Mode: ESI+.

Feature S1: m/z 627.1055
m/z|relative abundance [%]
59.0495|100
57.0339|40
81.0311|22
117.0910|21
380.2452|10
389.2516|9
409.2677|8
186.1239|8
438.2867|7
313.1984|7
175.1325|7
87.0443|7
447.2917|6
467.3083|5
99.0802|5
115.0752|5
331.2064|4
Small ions: 117.0910 C6H13O2+, 99.0802 C6H11O+, 87.0443 C4H7O2+, 59.0495 C3H7O+, 57.0339 C3H5O+. No confident formula. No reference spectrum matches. Eluted at 632 s.

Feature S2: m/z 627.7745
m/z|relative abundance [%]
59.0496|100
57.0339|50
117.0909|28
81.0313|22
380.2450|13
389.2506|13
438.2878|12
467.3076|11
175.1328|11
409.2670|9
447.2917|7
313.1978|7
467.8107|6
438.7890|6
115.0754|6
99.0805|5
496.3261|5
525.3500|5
Small ions: 117.0909 C6H13O2+, 115.0754 C6H11O2+, 99.0805 C6H11O+, 59.0496 C3H7O+. No confident formula. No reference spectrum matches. Eluted at 633 s.

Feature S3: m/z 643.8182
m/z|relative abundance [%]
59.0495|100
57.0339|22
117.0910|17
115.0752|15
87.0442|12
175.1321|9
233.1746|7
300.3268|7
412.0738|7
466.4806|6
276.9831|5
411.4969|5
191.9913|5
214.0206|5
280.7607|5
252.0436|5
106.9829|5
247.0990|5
Small ions: 117.0910 C6H13O2+, 115.0752 C6H11O2+, 87.0442 C4H7O2+, 59.0495 C3H7O+. No confident formula. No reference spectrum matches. Eluted at 641 s.

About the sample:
Source given for the study: environmental samples
Acquired on: Q Exactive
Study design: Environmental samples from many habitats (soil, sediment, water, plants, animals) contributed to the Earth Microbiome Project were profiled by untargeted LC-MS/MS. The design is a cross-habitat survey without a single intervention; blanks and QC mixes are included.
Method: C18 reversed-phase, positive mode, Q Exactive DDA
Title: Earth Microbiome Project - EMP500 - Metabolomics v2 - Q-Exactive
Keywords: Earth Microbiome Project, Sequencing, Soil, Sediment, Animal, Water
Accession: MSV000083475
